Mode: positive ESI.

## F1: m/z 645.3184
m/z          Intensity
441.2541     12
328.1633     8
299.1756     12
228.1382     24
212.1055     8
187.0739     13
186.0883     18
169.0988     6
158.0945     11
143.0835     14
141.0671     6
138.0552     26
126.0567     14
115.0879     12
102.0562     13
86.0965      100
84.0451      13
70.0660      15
Low-mass fragments fit 86.0965 C5H12N+, 84.0451 C4H6NO+, 70.0660 C4H8N+. Often a marker: 86.0965 (leucine or isoleucine immonium), 70.0660 (proline immonium); isomers are possible. Retention time: 1.4 min.

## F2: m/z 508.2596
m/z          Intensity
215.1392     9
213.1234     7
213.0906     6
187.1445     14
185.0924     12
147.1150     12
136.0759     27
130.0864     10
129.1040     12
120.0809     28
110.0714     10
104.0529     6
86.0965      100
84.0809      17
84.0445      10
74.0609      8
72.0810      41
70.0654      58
Low-mass fragments fit 120.0809 C8H10N+, 86.0965 C5H12N+, 84.0809 C5H10N+, 84.0445 C4H6NO+, 74.0609 C3H8NO+, 72.0810 C4H10N+, 70.0654 C4H8N+. Often a marker: 120.0809 (phenylalanine immonium), 86.0965 (leucine or isoleucine immonium), 84.0809 (lysine or pipecolate immonium); isomers are possible. Retention time: 2.5 min.

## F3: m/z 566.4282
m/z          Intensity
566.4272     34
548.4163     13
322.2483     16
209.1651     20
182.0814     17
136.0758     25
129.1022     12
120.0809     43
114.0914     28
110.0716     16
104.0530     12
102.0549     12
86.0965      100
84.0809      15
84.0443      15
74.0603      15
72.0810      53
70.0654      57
Neutral losses: H2O to 548.4163. Low-mass fragments fit 120.0809 C8H10N+, 102.0549 C4H8NO2+, 86.0965 C5H12N+, 84.0809 C5H10N+, 84.0443 C4H6NO+, 74.0603 C3H8NO+, 72.0810 C4H10N+, 70.0654 C4H8N+. Often a marker: 120.0809 (phenylalanine immonium), 86.0965 (leucine or isoleucine immonium), 70.0654 (proline immonium); isomers are possible. Retention time: 2.7 min.

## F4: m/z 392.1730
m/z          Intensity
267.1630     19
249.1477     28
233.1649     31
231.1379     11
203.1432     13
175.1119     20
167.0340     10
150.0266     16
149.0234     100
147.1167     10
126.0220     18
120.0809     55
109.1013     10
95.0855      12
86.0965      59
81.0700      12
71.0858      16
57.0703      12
Low-mass fragments fit 147.1167 C11H15+, 120.0809 C8H10N+, 109.1013 C8H13+, 95.0855 C7H11+, 86.0965 C5H12N+, 81.0700 C6H9+, 71.0858 C5H11+, 57.0703 C4H9+. Often a marker: 120.0809 (phenylalanine immonium), 86.0965 (leucine or isoleucine immonium); isomers are possible. Retention time: 3.1 min.

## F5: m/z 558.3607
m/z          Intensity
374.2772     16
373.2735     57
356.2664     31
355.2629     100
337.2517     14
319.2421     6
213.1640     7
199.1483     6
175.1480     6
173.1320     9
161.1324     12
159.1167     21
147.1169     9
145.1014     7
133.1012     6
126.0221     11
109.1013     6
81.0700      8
Ion C29H52NO9+, likely [M+NH4]+ of C29H48O9; structure open. Some main peaks are unassigned, so the spectrum may be mixed. Retention time: 3.7 min.

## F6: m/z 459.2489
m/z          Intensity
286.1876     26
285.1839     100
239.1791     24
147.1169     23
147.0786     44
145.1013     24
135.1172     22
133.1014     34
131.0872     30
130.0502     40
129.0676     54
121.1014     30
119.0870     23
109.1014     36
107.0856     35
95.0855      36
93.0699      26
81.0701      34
Tentative composition C25H35N2O6+. Retention time: 3.8 min.
Annotated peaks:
- 81.0701 = C6H9+
- 93.0699 = C7H9+
- 95.0855 = C7H11+
- 107.0856 = C8H11+
- 109.1014 = C8H13+
- 121.1014 = C9H13+
- 130.0502 = C5H8NO3+
- 133.1014 = C10H13+
- 135.1172 = C10H15+
- 145.1013 = C11H13+
- 147.1169 = C11H15+
- 239.1791 = C18H23+
- 285.1839 = C19H25O2+

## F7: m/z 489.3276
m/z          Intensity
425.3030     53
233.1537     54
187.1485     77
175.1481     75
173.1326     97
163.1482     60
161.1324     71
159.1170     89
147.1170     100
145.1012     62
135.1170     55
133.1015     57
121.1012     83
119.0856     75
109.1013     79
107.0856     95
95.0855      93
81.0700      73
Low-mass fragments fit 173.1326 C13H17+, 163.1482 C12H19+, 161.1324 C12H17+, 159.1170 C12H15+, 147.1170 C11H15+, 145.1012 C11H13+, 135.1170 C10H15+, 133.1015 C10H13+, 121.1012 C9H13+, 119.0856 C9H11+, 109.1013 C8H13+, 107.0856 C8H11+, 95.0855 C7H11+, 81.0700 C6H9+. Retention time: 4.6 min.

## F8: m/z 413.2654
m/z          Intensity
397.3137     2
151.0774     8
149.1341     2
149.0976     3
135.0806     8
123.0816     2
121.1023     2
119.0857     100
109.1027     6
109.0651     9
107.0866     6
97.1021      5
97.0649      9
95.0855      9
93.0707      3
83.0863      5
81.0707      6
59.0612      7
Low-mass fragments fit 119.0857 C9H11+, 107.0866 C8H11+, 95.0855 C7H11+, 81.0707 C6H9+, 59.0612 C2H7N2+. Retention time: 5.7 min.

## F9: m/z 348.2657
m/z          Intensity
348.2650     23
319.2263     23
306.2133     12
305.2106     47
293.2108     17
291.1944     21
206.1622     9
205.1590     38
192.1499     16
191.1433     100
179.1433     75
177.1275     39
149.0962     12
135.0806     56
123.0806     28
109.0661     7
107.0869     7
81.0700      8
Low-mass fragments fit 81.0700 C6H9+. Retention time: 5.8 min.

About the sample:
Sample origin: Mus musculus
Mass spectrometer: Q-Exactive
Preparation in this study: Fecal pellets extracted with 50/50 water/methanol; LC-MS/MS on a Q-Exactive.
Cage: 12
Material: feces
Extract: 50/50 water/methanol
Genotype: LDLR knockout
Latitude and longitude as deposited: 32.84 N, 117.26 W
Time: collection 2
Dose: 4 weeks
Medium: high-fat diet
Treatment: room air control
Setting: On counter
Data set: Mouse Fecal Metabolites
